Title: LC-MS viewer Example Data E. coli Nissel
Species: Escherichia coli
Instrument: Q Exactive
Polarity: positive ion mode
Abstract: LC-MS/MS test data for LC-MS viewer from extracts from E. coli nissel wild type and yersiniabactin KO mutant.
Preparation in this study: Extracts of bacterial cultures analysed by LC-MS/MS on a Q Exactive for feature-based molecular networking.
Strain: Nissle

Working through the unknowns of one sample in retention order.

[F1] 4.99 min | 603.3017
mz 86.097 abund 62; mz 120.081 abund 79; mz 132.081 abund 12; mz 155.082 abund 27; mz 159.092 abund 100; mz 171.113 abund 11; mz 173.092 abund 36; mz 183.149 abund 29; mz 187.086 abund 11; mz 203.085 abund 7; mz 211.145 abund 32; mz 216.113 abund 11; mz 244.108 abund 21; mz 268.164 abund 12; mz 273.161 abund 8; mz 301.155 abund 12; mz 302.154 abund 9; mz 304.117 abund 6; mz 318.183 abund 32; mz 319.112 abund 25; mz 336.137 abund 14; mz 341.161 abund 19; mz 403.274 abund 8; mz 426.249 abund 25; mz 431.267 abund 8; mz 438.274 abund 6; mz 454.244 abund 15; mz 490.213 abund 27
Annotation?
Small ions: 173.092 C7H13N2O3+, 171.113 C8H15N2O2+, 159.092 C10H11N2+, 155.082 C7H11N2O2+, 132.081 C9H10N+, 120.081 C8H10N+, 86.097 C5H12N+.

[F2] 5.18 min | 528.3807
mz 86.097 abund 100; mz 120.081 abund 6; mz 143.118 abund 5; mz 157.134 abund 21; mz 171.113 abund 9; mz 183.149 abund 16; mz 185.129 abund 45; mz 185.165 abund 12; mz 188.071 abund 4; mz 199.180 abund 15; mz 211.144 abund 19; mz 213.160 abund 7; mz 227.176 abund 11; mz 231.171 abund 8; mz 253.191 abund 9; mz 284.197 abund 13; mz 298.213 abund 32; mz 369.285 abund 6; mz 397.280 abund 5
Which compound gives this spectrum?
Small ions: 157.134 C8H17N2O+, 120.081 C8H10N+, 86.097 C5H12N+. Ranked ion formulas (unconfirmed): C31H50N3O4+ 0.17.

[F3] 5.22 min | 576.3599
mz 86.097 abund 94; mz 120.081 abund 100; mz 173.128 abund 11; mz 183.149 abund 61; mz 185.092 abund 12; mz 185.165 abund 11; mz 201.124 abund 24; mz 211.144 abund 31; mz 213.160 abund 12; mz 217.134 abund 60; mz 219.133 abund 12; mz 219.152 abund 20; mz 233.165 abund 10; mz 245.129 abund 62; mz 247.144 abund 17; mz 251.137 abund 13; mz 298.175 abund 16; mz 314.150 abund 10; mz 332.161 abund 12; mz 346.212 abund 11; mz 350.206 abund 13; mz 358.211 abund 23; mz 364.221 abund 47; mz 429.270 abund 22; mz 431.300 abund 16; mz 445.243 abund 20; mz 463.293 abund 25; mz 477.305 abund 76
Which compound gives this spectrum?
Small ions: 120.081 C8H10N+, 86.097 C5H12N+.

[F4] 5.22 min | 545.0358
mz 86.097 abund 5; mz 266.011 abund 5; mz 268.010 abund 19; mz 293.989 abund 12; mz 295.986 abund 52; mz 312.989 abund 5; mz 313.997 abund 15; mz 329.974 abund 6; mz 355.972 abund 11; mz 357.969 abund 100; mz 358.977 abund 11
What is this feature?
Reads as inorganic or metal-containing ion. (p = 0.80)

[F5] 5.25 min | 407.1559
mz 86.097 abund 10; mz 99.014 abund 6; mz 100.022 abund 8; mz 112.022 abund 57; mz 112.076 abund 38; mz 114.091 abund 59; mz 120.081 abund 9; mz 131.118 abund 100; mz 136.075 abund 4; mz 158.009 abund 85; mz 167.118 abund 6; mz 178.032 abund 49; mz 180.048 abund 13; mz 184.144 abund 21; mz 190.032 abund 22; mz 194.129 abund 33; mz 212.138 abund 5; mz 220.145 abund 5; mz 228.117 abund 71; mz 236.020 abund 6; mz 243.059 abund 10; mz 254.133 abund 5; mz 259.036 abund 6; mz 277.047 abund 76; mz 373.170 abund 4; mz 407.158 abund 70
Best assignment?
Small ions: 167.118 C9H15N2O+, 131.118 C6H15N2O+, 120.081 C8H10N+, 114.091 C6H12NO+, 112.076 C6H10NO+, 86.097 C5H12N+.

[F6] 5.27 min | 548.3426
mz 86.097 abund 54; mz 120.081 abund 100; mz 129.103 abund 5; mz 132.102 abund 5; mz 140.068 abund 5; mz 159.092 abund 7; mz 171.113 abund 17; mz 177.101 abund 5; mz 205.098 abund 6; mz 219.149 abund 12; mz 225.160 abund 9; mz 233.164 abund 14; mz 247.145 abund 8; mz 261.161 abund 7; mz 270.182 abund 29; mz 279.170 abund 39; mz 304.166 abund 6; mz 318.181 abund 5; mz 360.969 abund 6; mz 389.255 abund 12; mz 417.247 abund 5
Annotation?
Small ions: 171.113 C8H15N2O2+, 159.092 C10H11N2+, 129.103 C6H13N2O+, 120.081 C8H10N+, 86.097 C5H12N+.

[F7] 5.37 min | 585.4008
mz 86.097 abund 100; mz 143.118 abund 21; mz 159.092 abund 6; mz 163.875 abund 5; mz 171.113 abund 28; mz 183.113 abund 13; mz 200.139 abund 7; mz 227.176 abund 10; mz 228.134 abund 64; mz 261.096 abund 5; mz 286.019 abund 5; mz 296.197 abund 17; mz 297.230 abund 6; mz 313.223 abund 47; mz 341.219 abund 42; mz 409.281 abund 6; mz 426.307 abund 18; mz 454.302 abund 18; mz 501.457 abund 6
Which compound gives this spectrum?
Small ions: 171.113 C8H15N2O2+, 159.092 C10H11N2+, 143.118 C7H15N2O+, 86.097 C5H12N+.

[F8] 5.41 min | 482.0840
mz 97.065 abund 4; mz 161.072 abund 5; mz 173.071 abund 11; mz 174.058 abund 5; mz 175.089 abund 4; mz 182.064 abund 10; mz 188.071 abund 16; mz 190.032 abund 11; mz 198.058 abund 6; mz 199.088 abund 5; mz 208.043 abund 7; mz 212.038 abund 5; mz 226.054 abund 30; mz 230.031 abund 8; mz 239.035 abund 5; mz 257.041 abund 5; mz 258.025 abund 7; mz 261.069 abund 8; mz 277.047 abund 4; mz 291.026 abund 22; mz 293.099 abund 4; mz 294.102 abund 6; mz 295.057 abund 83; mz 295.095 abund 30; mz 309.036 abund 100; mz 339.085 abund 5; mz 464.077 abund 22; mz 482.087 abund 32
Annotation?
Ranked ion formulas (unconfirmed): C17H21N3NaO10S+ 0.19; C23H20N3O5S2+ 0.13.

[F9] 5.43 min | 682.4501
mz 86.097 abund 69 = C5H12N+; mz 110.071 abund 5 = C5H8N3+; mz 173.995 abund 4; mz 183.113 abund 11 = C9H15N2O2+; mz 183.149 abund 98 = C10H19N2O+; mz 199.180 abund 9 = C11H23N2O+; mz 200.139 abund 6 = C9H18N3O2+; mz 211.109 abund 15 = C10H15N2O3+; mz 211.144 abund 100 = C11H19N2O2+; mz 228.134 abund 93 = C10H18N3O3+; mz 245.186 abund 21 = C12H25N2O3+; mz 291.134 abund 7 = C15H19N2O4+; mz 296.197 abund 22 = C15H26N3O3+; mz 308.161 abund 13; mz 324.228 abund 41 = C17H30N3O3+; mz 325.186 abund 40; mz 392.278 abund 4; mz 410.278 abund 20; mz 421.245 abund 15 = C21H33N4O5+; mz 438.272 abund 35 = C21H36N5O5+; mz 455.323 abund 55 = C23H43N4O5+; mz 523.364 abund 5; mz 534.327 abund 18; mz 551.355 abund 21 = C27H47N6O6+; mz 625.646 abund 6; mz 650.182 abund 5
Which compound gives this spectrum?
Ion C33H60N7O8+, likely [M+H]+ of C33H59N7O8; structure open. (p = 0.84)

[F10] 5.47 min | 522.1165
mz 159.092 abund 25 = C10H11N2+; mz 212.074 abund 4 = C10H14NO2S+; mz 256.061 abund 5; mz 317.039 abund 60 = C13H14N2NaO2S2+; mz 387.081 abund 99 = C17H20N2NaO3S2+; mz 522.116 abund 100 = C21H29N3NaO5S3+ precursor
Best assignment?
Ion C21H29N3NaO5S3+, likely [M+Na]+ of C21H29N3O5S3; structure open. Class: Carboxylic acids and derivatives. (p = 0.83)

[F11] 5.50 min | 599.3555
mz 86.097 abund 100 = C5H12N+; mz 125.071 abund 18 = C6H9N2O+; mz 129.066 abund 7 = C5H9N2O2+; mz 130.065 abund 8 = C9H8N+; mz 141.101 abund 9 = C7H13N2O+; mz 159.092 abund 76 = C10H11N2+; mz 169.097 abund 17 = C8H13N2O2+; mz 170.061 abund 8 = C11H8NO+; mz 171.113 abund 7 = C8H15N2O2+; mz 183.149 abund 20 = C10H19N2O+; mz 187.086 abund 8; mz 199.181 abund 13 = C11H23N2O+; mz 211.144 abund 12 = C11H19N2O2+; mz 227.175 abund 10 = C12H23N2O2+; mz 242.150 abund 36 = C11H20N3O3+; mz 245.187 abund 7 = C12H25N2O3+; mz 256.144 abund 19 = C15H18N3O+; mz 258.123 abund 17 = C14H16N3O2+; mz 284.139 abund 33 = C16H18N3O2+; mz 327.238 abund 12 = C16H31N4O3+; mz 355.177 abund 39 = C19H23N4O3+; mz 355.234 abund 22 = C17H31N4O4+; mz 440.268 abund 11 = C29H34N3O+; mz 440.323 abund 10 = C22H42N5O4+; mz 468.260 abund 18 = C25H34N5O4+; mz 468.318 abund 8 = C23H42N5O5+; mz 486.269 abund 13; mz 599.359 abund 35 = C31H47N6O6+ precursor
What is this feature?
Best ion formula, uncertain: C31H47N6O6+. (p = 0.82).
Chance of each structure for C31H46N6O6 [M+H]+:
- CCC(C)C(NC(=O)C(C)NC(=O)C1CCCN1C(=O)C(N)Cc1c[nH]c2ccccc12)C(=O)NC(CC(C)C)C(=O)O 0.06
- CCC(C)C(N)C(=O)N1CCCC1C(=O)NC(Cc1c[nH]c2ccccc12)C(=O)NC(CC(C)C)C(=O)NC(C)C(=O)O (in silico) 0.04
- none of these 0.90

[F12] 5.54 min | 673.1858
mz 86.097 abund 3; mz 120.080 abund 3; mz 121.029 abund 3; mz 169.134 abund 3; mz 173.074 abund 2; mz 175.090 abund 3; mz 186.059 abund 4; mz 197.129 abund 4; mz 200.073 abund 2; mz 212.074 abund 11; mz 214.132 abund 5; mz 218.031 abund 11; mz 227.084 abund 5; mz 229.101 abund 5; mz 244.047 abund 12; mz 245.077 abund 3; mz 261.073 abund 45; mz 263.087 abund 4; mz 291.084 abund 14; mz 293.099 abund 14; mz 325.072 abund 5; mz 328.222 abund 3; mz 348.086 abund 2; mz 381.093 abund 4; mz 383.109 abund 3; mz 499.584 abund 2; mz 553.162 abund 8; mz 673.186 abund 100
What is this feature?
Small ions: 169.134 C9H17N2O+, 120.080 C8H10N+, 86.097 C5H12N+.

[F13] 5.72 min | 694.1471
mz 86.097 abund 7 = C5H12N+; mz 91.866 abund 8; mz 128.032 abund 32 = C3H7NNaO3+; mz 143.010 abund 23 = C7H4NaO2+; mz 159.005 abund 40 = C7H4NaO3+; mz 179.043 abund 15 = C6H8N2NaO3+; mz 194.165 abund 7 = C11H20N3+; mz 197.053 abund 18 = C6H10N2NaO4+; mz 215.063 abund 18 = C6H12N2NaO5+; mz 224.055 abund 8 = C10H10NO5+; mz 230.043 abund 100 = C10H9NNaO4+; mz 246.038 abund 60 = C10H9NNaO5+; mz 264.048 abund 85 = C10H11NNaO6+; mz 317.074 abund 63 = C13H14N2NaO6+; mz 326.194 abund 6; mz 333.070 abund 17; mz 335.085 abund 19; mz 351.081 abund 35; mz 385.956 abund 7; mz 453.088 abund 50 = C16H21O15+; mz 454.395 abund 8; mz 466.116 abund 6; mz 471.102 abund 50; mz 558.131 abund 20; mz 562.847 abund 8; mz 622.995 abund 8; mz 694.149 abund 23 = C30H29N3NaO15+ precursor
Annotation?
Ion C30H29N3NaO15+, likely [M+Na]+ of C30H29N3O15; structure open. This ion alone may not settle the call. (p = 0.87)

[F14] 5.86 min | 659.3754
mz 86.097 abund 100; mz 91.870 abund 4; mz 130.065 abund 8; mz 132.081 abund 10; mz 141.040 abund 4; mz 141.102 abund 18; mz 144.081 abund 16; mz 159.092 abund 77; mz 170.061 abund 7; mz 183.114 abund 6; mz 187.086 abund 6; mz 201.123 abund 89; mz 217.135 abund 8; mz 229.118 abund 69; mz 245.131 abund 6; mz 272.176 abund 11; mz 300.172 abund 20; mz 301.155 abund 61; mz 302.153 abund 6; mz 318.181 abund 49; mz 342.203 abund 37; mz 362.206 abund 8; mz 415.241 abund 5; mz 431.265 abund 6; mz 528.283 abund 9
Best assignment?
Small ions: 159.092 C10H11N2+, 144.081 C10H10N+, 132.081 C9H10N+, 130.065 C9H8N+, 86.097 C5H12N+.

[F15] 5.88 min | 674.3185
mz 120.081 abund 100 = C8H10N+; mz 140.068 abund 7; mz 217.097 abund 9 = C12H13N2O2+; mz 219.149 abund 12 = C13H19N2O+; mz 235.108 abund 17 = C12H15N2O3+; mz 247.144 abund 6 = C14H19N2O2+; mz 263.103 abund 32 = C13H15N2O4+; mz 410.172 abund 25 = C22H24N3O5+; mz 481.245 abund 5 = C26H33N4O5+
Which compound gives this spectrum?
Best ion formula, uncertain: C36H44N5O8+. (p = 0.83)

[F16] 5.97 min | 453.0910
mz 123.042 abund 5 = C5H8NaO2+; mz 128.851 abund 5; mz 143.010 abund 28 = C7H4NaO2+; mz 159.005 abund 53 = C7H4NaO3+; mz 179.043 abund 8 = C6H8N2NaO3+; mz 197.053 abund 20 = C6H10N2NaO4+; mz 225.112 abund 4; mz 230.043 abund 42 = C10H9NNaO4+; mz 237.112 abund 5; mz 246.038 abund 100 = C10H9NNaO5+; mz 286.342 abund 5; mz 317.074 abund 45 = C13H14N2NaO6+; mz 333.068 abund 15 = C13H14N2NaO7+; mz 337.935 abund 5; mz 353.249 abund 5; mz 409.186 abund 5; mz 453.088 abund 16 = C20H18N2NaO9+ precursor
Identity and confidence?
Ion C20H18N2NaO9+, likely [M+Na]+ of C20H18N2O9; structure open. This ion alone may not settle the call. (p = 0.81)

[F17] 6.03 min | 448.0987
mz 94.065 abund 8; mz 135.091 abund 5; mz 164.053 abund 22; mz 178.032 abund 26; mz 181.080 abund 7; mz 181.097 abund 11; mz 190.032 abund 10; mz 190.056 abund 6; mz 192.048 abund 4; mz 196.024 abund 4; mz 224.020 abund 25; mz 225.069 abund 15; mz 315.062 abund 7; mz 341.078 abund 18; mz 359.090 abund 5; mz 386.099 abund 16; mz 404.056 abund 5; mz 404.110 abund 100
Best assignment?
Neutral losses: CO2 to 404.110. Small ions: 135.091 C8H11N2+, 94.065 C6H8N+.

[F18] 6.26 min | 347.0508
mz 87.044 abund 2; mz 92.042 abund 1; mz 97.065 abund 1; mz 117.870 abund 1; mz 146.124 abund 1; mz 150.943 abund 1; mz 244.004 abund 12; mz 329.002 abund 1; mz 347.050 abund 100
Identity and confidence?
Small ions: 97.065 C6H9O+, 87.044 C4H7O2+.

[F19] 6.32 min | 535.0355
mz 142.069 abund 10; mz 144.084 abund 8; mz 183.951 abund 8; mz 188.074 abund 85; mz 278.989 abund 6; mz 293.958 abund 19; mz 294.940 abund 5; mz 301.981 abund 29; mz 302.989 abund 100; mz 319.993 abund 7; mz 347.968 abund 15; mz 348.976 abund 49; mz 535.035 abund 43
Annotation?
Ranked ion formulas (unconfirmed): C14H19N2O18S+ 0.17.
